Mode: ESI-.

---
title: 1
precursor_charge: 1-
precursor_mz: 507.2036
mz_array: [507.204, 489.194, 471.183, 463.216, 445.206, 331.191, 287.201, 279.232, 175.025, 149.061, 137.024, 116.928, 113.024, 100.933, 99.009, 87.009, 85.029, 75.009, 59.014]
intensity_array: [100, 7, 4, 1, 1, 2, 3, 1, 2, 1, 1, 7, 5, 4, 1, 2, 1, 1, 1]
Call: Losses from the precursor: 2 H2O to 471.183. Retention time: 273 s. CE 30.

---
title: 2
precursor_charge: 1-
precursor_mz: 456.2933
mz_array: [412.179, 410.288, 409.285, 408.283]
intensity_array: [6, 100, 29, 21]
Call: Losses from the precursor: CH2O2 to 410.288. Formula candidates: C28H42NO2S-, score 0.10. Retention time: 273 s. CE 30.

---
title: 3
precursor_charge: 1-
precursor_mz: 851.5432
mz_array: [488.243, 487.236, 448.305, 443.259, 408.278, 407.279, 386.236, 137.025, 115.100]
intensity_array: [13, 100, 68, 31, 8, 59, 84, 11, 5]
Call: Ion formula C48H80ClO10-; adduct and structure open. Another ion of the same compound would help confirm this. Retention time: 273 s. CE 30.

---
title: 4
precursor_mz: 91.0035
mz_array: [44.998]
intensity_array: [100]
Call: Ion formula C2H3O4-; adduct and structure open. A better scan would help confirm this. Confidence 0.92. The spectrum may be mixed. Retention time: 273 s. CE 30.
Peaks:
44.998 = CHO2-

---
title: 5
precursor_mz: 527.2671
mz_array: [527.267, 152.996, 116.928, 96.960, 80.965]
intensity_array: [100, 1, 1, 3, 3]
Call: Ion formula probably C27H43O8S-. Another ion of the same compound would help confirm this. Confidence 0.79. Retention time: 274 s. CE 30.
Peaks:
80.965 = HO3S-
96.960 = HO4S-
527.267 = C27H43O8S- precursor

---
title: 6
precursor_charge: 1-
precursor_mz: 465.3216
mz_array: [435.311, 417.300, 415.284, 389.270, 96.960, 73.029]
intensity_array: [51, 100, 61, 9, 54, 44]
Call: Losses from the precursor: CH2O to 435.311. Retention time: 275 s. CE 30.

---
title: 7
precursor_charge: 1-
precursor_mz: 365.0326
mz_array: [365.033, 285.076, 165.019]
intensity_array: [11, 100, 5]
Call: C16H13O8S-; most likely C16H14O8S as [M-H]-. No structure assigned. Confidence 0.80. Retention time: 275 s. CE 30.
Peaks:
165.019 = C8H5O4-
285.076 = C16H13O5-
365.033 = C16H13O8S- precursor

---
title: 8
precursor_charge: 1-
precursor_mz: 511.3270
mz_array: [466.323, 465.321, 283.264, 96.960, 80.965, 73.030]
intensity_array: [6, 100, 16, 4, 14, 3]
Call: Ion formula probably C28H47O8-. Class: Steroids and steroid derivatives. Confidence 0.89. Retention time: 275 s. CE 30.
Peaks:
283.264 = C18H35O2-
465.321 = C27H45O6-

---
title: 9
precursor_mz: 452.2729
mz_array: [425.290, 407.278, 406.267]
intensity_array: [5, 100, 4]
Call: Ion formula C25H39O7-; adduct and structure open. What was isolated is the M+1 isotope of that ion. Retention time: 275 s. CE 30.

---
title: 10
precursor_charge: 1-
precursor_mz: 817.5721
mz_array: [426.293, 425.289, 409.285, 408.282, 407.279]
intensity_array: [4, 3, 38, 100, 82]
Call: Ion formula C48H79O10-; adduct and structure open. What was isolated is the M+2 isotope of that ion. Confidence 0.96. Retention time: 276 s. CE 30.

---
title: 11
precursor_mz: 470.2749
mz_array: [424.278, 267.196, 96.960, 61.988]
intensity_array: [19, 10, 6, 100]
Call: Ion formula probably C24H40NO8-. A better scan would help confirm this. Confidence 0.79. Retention time: 277 s. CE 30.
Peaks:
267.196 = C16H27O3-

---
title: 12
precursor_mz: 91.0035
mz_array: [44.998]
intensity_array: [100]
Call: Ion formula probably C2H3O4-. A better scan would help confirm this. Confidence 0.90. The spectrum may be mixed. Retention time: 278 s. CE 30.
Peaks:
44.998 = CHO2-

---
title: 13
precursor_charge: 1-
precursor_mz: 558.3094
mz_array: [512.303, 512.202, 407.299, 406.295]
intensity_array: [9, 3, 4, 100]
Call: Ion formula probably C28H48NO8S-. Class: Steroids and steroid derivatives. Confidence 0.87. Retention time: 278 s. CE 30.
Peaks:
406.295 = C24H40NO4-
512.303 = C27H46NO6S-

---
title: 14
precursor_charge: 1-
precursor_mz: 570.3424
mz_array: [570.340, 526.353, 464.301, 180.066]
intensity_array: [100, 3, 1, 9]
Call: [M-H]- of C33H49NO7; probably Tyr-CA, CC(CCC(=O)NC(Cc1ccc(O)cc1)C(=O)O)C1CCC2C3C(O)CC4CC(O)CCC4(C)C3CC(O)C12C or a near isomer. Class: Steroids and steroid derivatives. Confidence 0.88. Retention time: 278 s. CE 30.
Candidates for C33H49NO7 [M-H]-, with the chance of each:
Tyr-CA, CC(CCC(=O)NC(Cc1ccc(O)cc1)C(=O)O)C1CCC2C3C(O)CC4CC(O)CCC4(C)C3CC(O)C12C 0.10
Tyr-aMCA, CC(CCC(=O)NC(Cc1ccc(O)cc1)C(=O)O)C1CCC2C3C(O)C(O)C4CC(O)CCC4(C)C3CCC12C (in silico) 0.05
CC(CCC(=O)NC(Cc1ccc(O)cc1)C(=O)O)C1C(O)CC2C3C(O)CC4CC(O)CCC4(C)C3CCC21C (in silico) 0.03
not listed 0.82
Peaks:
180.066 = C9H10NO3-
464.301 = C26H42NO6-
526.353 = C32H48NO5-
570.340 = C33H48NO7- precursor

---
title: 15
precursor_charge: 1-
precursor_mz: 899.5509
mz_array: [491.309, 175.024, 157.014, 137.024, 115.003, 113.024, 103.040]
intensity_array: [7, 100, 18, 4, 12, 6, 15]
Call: Not annotated. Retention time: 278 s. CE 30.

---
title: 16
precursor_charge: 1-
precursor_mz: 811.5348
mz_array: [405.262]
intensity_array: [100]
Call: Ion formula C48H75O10-; adduct and structure open. Another ion of the same compound would help confirm this. Retention time: 279 s. CE 30.

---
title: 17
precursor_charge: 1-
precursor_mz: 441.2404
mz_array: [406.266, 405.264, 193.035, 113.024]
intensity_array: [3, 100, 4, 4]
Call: C24H38ClO5-; most likely C24H38O5 as [M+Cl]-. No structure assigned. Confidence 0.82. Retention time: 280 s. CE 30.
Candidates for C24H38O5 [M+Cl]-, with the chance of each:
3-Dehydrocholic acid, CC(CCC(=O)O)C1CCC2C3C(O)CC4CC(=O)CCC4(C)C3CC(O)C12C 0.20
not listed 0.80
Peaks:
405.264 = C24H37O5-

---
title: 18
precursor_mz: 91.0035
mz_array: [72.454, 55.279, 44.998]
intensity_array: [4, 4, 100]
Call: Ion formula C2H3O4-; adduct and structure open. A better scan would help confirm this. Confidence 0.91. The spectrum may be mixed. Retention time: 282 s. CE 30.
Peaks:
44.998 = CHO2-

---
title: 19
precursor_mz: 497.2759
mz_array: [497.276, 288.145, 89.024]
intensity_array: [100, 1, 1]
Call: Ion formula probably C26H41O9-. Another ion of the same compound would help confirm this. Confidence 0.88. Retention time: 283 s. CE 30.
Peaks:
89.024 = C3H5O3-
497.276 = C26H41O9- precursor

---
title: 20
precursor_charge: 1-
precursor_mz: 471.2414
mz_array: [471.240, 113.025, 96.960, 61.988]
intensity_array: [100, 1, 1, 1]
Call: Ion formula C24H39O7S-; adduct and structure open. Class: Steroids and steroid derivatives. A better scan would help confirm this. Confidence 0.98. Retention time: 284 s. CE 30.
Peaks:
96.960 = HO4S-
113.025 = C5H5O3-
471.240 = C24H39O7S- precursor

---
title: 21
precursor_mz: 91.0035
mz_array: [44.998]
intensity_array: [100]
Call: Ion formula C2H3O4-; adduct and structure open. A better scan would help confirm this. Confidence 0.91. The spectrum may be mixed. Retention time: 287 s. CE 30.
Peaks:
44.998 = CHO2-

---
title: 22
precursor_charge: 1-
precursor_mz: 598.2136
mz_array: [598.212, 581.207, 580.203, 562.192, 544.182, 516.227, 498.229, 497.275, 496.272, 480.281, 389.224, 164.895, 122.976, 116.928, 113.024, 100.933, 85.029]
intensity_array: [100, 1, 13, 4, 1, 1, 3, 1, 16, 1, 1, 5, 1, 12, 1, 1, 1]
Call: Losses from the precursor: H2O to 580.203, 2 H2O to 562.192. Retention time: 287 s. CE 30.

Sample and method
Organism or sample type: Mus musculus
Instrument: Thermo Orbitrap Exploris 120
Preparation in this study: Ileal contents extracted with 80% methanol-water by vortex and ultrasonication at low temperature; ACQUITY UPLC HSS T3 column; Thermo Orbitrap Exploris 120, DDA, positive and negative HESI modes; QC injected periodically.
Time: 8 weeks
Material: ileal contents
Extract: 80% methanol-water
Dose: 0 mg/kg
Treatment: saline control (gavage)
Strain: C57BL/6J
Project: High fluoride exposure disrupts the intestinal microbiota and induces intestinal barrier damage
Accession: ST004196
